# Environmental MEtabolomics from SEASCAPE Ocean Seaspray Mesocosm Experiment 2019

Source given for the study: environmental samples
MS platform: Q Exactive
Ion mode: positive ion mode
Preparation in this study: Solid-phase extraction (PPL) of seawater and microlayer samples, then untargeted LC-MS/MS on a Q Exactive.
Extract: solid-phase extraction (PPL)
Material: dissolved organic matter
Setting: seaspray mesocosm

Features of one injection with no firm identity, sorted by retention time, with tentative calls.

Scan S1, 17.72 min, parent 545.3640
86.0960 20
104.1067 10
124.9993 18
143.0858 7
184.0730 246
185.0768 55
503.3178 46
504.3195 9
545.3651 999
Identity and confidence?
Neutral losses: C3H6 to 503.3178. Fragments with one fitting formula: 86.0960 C5H12N+.

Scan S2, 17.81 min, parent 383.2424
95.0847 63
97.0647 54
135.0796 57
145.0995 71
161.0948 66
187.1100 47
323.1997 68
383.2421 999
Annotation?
Best ion formula, uncertain: C21H35O6+. This scan alone may not settle the call. (p = 0.76).
Peak assignments: 383.2421: C21H35O6+ (precursor); 161.0948: C11H13O+; 135.0796: C9H11O+; 97.0647: C6H9O+; 95.0847: C7H11+

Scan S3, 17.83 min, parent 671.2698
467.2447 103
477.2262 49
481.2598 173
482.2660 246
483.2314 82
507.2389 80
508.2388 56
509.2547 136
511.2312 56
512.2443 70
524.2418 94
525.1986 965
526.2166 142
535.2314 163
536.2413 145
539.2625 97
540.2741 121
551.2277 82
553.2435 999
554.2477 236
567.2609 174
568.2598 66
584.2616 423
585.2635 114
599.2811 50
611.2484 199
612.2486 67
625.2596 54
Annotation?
Tentative formulas, best first: C36H39N4O9+ (96% of fragment height). Neutral losses: C2H4O2 to 611.2484.

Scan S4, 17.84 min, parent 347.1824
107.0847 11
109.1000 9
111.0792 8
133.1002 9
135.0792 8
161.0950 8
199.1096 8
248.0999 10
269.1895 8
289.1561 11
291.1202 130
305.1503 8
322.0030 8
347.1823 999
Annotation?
Best ion formula, uncertain: C18H28NaO5+. This scan alone may not settle the call. (p = 0.77).
Peak assignments: 347.1823: C18H28NaO5+ (precursor); 291.1202: C14H20NaO5+ loss of C4H8; 199.1096: C12H16NaO+ loss of C6H12O4; 161.0950: C11H13O+ loss of C7H15NaO4; 135.0792: C9H11O+; 133.1002: C10H13+; 109.1000: C8H13+; 107.0847: C8H11+

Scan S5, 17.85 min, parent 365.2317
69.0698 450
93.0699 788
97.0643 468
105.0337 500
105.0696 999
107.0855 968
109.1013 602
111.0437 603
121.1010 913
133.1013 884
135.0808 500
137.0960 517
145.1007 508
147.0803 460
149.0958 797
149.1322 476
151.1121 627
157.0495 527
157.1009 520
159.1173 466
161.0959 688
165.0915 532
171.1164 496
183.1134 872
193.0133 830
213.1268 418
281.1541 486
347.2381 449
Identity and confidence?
Likely formula C21H32O5 ([M+H]+, ion C21H33O5+). (p = 0.84).
Peak assignments: 171.1164: C13H15+ loss of C8H18O5; 165.0915: C10H13O2+; 161.0959: C11H13O+; 159.1173: C12H15+; 157.1009: C12H13+; 157.0495: C7H9O4+; 151.1121: C10H15O+; 149.1322: C11H17+; 149.0958: C10H13O+; 147.0803: C10H11O+; 145.1007: C11H13+; 137.0960: C9H13O+; 135.0808: C9H11O+; 133.1013: C10H13+; 121.1010: C9H13+; 111.0437: C6H7O2+; 109.1013: C8H13+; 107.0855: C8H11+; 105.0696: C8H9+; 105.0337: C7H5O+; 97.0643: C6H9O+; 93.0699: C7H9+; 69.0698: C5H9+

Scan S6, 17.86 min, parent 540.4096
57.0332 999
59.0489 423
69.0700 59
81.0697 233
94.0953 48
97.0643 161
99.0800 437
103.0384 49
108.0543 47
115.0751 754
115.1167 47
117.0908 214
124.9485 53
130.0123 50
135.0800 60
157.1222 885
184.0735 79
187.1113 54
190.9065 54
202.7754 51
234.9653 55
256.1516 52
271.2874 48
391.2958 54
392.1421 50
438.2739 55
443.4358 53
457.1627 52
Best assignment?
Likely formula C27H54O9 ([M+NH4]+, ion C27H58NO9+). Class: Organooxygen compounds. (p = 0.88).
Candidates for C27H54O9 [M+NH4]+, with the chance of each: C=CCOCC(C)OCC(C)OCC(C)OCC(C)OCC(C)OCC(C)OCC(C)OCC(C)O (in silico) (19%); C=CCOC(C)COC(C)COC(C)COC(C)COC(C)COC(C)COC(C)COC(C)CO (in silico) (3%); other (78%)
Peak assignments: 187.1113: C13H15O+; 157.1222: C9H17O2+; 135.0800: C9H11O+; 117.0908: C6H13O2+; 115.0751: C6H11O2+; 103.0384: C4H7O3+; 99.0800: C6H11O+; 97.0643: C6H9O+; 81.0697: C6H9+; 69.0700: C5H9+; 59.0489: C3H7O+; 57.0332: C3H5O+

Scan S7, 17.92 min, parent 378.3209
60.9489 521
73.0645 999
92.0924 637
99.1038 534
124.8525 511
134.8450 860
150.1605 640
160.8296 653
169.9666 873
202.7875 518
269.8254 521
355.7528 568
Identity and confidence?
The ion is C20H44NO5+. This scan alone may not settle the call.

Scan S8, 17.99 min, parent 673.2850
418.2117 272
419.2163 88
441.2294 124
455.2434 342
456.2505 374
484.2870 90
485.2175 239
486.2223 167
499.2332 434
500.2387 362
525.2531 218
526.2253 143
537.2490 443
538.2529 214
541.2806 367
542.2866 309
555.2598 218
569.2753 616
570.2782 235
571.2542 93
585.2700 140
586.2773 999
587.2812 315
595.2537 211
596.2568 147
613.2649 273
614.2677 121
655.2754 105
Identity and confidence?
Likely formula C36H40N4O9 ([M+H]+, ion C36H41N4O9+). (p = 0.76).
Peak assignments: 655.2754: C36H39N4O8+ loss of H2O; 613.2649: C34H37N4O7+ loss of C2H4O2; 596.2568: C31H38N3O9+ loss of C5H3N; 595.2537: C34H35N4O6+ loss of C2H6O3; 585.2700: C33H37N4O6+ loss of C3H4O3; 571.2542: C32H35N4O6+ loss of C4H6O3; 569.2753: C33H37N4O5+ loss of C3H4O4; 555.2598: C32H35N4O5+ loss of C4H6O4; 542.2866: C32H38N4O4+•; 541.2806: C32H37N4O4+ loss of C4H4O5; 537.2490: C32H33N4O4+ loss of C4H8O5; 526.2253: C35H30N2O3+•; 500.2387: C26H34N3O7+ loss of C10H7NO2; 486.2223: C25H32N3O7+ loss of C11H9NO2; 455.2434: C28H31N4O2+; 441.2294: C29H31NO3+•; 418.2117: C25H28N3O3+

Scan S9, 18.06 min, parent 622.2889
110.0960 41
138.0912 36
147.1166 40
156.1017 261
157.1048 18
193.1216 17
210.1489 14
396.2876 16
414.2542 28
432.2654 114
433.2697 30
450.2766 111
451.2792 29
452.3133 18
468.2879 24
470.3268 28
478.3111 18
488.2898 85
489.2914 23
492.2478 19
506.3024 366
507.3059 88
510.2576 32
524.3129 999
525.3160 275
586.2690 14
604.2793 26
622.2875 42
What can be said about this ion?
Neutral losses: H3PO4 to 524.3129. Fragments with one fitting formula: 156.1017 C8H14NO2+.

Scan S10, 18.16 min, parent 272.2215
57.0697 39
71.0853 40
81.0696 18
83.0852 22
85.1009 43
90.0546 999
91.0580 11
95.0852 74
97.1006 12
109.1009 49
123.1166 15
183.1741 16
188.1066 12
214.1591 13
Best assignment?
Likely 2-(dodecanoylamino)propanoic acid, CCCCCCCCCCCC(=O)NC(C)C(=O)O or a close isomer (C15H29NO3, [M+H]+). Class: Carboxylic acids and derivatives. (p = 0.83).
Candidates for C15H29NO3 [M+H]+, with the chance of each: 2-(dodecanoylamino)propanoic acid, CCCCCCCCCCCC(=O)NC(C)C(=O)O (27%); N-Dodecanoyl-N-methylglycine, CCCCCCCCCCCC(=O)N(C)CC(=O)O (17%); other (56%)
Peak assignments: 109.1009: C8H13+ loss of C7H17NO3; 95.0852: C7H11+ loss of C8H19NO3; 90.0546: C3H8NO2+ loss of C12H22O; 85.1009: C6H13+ loss of C9H17NO3

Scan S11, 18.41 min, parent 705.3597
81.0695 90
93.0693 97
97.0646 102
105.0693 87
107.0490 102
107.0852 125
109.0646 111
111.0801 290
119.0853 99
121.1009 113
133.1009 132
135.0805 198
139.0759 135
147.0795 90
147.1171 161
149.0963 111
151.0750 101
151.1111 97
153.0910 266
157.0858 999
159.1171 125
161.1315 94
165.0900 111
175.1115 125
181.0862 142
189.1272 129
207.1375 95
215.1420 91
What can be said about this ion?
Fragments with one fitting formula: 157.0858 C8H13O3+, 153.0910 C9H13O2+, 151.1111 C10H15O+, 149.0963 C10H13O+, 135.0805 C9H11O+, 133.1009 C10H13+, 121.1009 C9H13+, 119.0853 C9H11+, 111.0801 C7H11O+, 109.0646 C7H9O+, 107.0852 C8H11+, 107.0490 C7H7O+, 105.0693 C8H9+, 97.0646 C6H9O+, 93.0693 C7H9+, 81.0695 C6H9+.

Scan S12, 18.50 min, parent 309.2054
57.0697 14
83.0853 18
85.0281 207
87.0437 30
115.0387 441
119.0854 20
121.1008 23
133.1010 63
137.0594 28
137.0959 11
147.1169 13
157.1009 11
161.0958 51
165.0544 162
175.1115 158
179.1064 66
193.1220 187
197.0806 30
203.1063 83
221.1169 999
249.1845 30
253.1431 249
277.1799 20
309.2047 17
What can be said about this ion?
Likely formula C18H28O4 ([M+H]+, ion C18H29O4+). (p = 0.84).
Peak assignments: 309.2047: C18H29O4+ (precursor); 253.1431: C14H21O4+ loss of C4H8; 221.1169: C13H17O3+ loss of C5H12O; 193.1220: C12H17O2+ loss of C6H12O2; 179.1064: C11H15O2+ loss of C7H14O2; 175.1115: C12H15O+ loss of C6H14O3; 165.0544: C9H9O3+ loss of C9H20O; 161.0958: C11H13O+ loss of C7H16O3; 133.1010: C10H13+ loss of C8H16O4; 115.0387: C5H7O3+ loss of C13H22O; 85.0281: C4H5O2+

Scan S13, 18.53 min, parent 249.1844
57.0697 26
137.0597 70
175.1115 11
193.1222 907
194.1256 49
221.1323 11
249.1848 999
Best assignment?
Likely 3',5'-Bis(tert-butyl)-4'-hydroxyacetophenone, CC(=O)c1cc(C(C)(C)C)c(O)c(C(C)(C)C)c1 (C16H24O2, [M+H]+). (p = 0.86).
Candidates for C16H24O2 [M+H]+, with the chance of each: 3',5'-Bis(tert-butyl)-4'-hydroxyacetophenone, CC(=O)c1cc(C(C)(C)C)c(O)c(C(C)(C)C)c1 (86%); 1-(3,5-dibutyl-4-hydroxyphenyl)ethanone, CCCCc1cc(C(C)=O)cc(CCCC)c1O (4%); other (10%)
Peak assignments: 249.1848: C16H25O2+ (precursor); 193.1222: C12H17O2+ (*c1cc(C(C)=O)cc(C(C)(C)C)c1O); 137.0597: C8H9O2+ loss of C8H16

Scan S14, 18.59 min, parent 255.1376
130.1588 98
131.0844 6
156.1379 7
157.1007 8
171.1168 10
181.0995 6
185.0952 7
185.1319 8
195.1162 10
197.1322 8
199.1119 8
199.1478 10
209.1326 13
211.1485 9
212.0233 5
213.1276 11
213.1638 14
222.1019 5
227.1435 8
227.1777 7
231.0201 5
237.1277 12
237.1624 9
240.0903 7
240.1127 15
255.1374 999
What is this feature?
The ion is C17H19O2+.

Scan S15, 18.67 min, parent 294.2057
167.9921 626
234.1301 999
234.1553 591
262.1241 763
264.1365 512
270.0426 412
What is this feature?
Best ion formula, uncertain: C17H28NO3+. This scan alone may not settle the call.

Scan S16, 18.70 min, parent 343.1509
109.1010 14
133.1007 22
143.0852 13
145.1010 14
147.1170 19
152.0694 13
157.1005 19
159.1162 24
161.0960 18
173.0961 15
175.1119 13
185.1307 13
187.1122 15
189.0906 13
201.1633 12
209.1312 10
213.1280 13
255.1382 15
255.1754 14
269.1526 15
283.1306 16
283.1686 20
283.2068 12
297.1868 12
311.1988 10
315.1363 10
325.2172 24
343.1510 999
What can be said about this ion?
Best ion formula, uncertain: C18H24NaO5+. (p = 0.83).
Peak assignments: 343.1510: C18H24NaO5+ (precursor); 283.1306: C16H20NaO3+ loss of C2H4O2; 269.1526: C18H21O2+ loss of H3NaO3; 255.1382: C17H19O2+ loss of CH5NaO3; 209.1312: C16H17+ loss of C2H7NaO5; 201.1633: C15H21+ loss of C3H3NaO5; 189.0906: C12H13O2+ loss of C6H11NaO3; 187.1122: C13H15O+ loss of C5H9NaO4; 175.1119: C12H15O+ loss of C6H9NaO4; 173.0961: C12H13O+ loss of C6H11NaO4; 161.0960: C11H13O+ loss of C7H11NaO4; 159.1162: C12H15+ loss of C6H9NaO5; 157.1005: C12H13+ loss of C6H11NaO5; 147.1170: C11H15+ loss of C7H9NaO5; 145.1010: C11H13+ loss of C7H11NaO5; 143.0852: C11H11+; 133.1007: C10H13+; 109.1010: C8H13+

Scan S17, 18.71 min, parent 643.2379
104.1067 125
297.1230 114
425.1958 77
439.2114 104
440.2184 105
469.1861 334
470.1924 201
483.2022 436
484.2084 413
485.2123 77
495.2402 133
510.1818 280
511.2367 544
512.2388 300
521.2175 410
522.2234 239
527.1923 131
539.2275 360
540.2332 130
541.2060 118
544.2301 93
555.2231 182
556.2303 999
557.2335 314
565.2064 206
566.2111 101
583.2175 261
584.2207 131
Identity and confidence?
Likely formula C34H34N4O9 ([M+H]+, ion C34H35N4O9+). (p = 0.81).
Peak assignments: 583.2175: C32H31N4O7+ loss of C2H4O2; 565.2064: C32H29N4O6+ loss of C2H6O3; 555.2231: C31H31N4O6+ loss of C3H4O3; 541.2060: C30H29N4O6+ loss of C4H6O3; 527.1923: C29H27N4O6+ loss of C5H8O3; 522.2234: C28H32N3O7+ loss of C6H3NO2; 510.1818: C33H24N3O3+ loss of CH11NO6; 495.2402: C32H33NO4+•; 483.2022: C28H27N4O4+ loss of C6H8O5; 297.1230: C17H17N2O3+; 104.1067: C5H14NO+

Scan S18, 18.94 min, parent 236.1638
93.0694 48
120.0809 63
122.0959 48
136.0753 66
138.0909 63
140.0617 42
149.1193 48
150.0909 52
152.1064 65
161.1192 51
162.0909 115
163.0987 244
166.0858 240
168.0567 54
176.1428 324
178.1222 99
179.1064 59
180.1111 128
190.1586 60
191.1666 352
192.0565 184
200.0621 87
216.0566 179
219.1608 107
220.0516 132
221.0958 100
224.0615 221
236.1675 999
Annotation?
Tentative formulas, best first: C14H22NO2+ (64% of fragment height). Top candidate: [M+H]+ of C14H21NO2. Under C14H22NO2+: peaks explained: 190.1586 C13H20N+, 179.1064 C11H15O2+, 178.1222 C11H16NO+, 176.1428 C12H18N+, 166.0858 C9H12NO2+, 162.0909 C10H12NO+, 152.1064 C9H14NO+, 150.0909 C9H12NO+, 138.0909 C8H12NO+, 136.0753 C8H10NO+, 122.0959 C8H12N+, 120.0809 C8H10N+, 93.0694 C7H9+. Neutral losses: CH2O2 to 190.1586, C2H4O2 to 176.1428.

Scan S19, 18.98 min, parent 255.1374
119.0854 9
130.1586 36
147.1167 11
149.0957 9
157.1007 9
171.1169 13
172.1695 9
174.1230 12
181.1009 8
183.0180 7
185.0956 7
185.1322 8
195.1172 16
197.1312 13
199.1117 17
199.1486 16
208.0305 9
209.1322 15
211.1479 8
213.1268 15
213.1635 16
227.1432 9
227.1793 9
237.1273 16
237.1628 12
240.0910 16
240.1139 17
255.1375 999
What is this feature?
The ion is C17H19O2+. (p = 0.99).
Peak assignments: 255.1375: C17H19O2+ (precursor); 240.1139: C16H16O2+•; 237.1273: C17H17O+ loss of H2O; 227.1432: C16H19O+ loss of CO; 213.1268: C15H17O+ loss of C2H2O; 211.1479: C16H19+ loss of CO2; 209.1322: C16H17+ loss of CH2O2; 199.1486: C15H19+ loss of C2O2; 199.1117: C14H15O+ loss of C3H4O; 197.1312: C15H17+ loss of C2H2O2; 195.1172: C15H15+ loss of C2H4O2; 185.1322: C14H17+ loss of C3H2O2; 185.0956: C13H13O+ loss of C4H6O; 181.1009: C14H13+ loss of C3H6O2; 171.1169: C13H15+ loss of C4H4O2; 157.1007: C12H13+ loss of C5H6O2; 149.0957: C10H13O+ loss of C7H6O; 147.1167: C11H15+ loss of C6H4O2; 119.0854: C9H11+ loss of C8H8O2
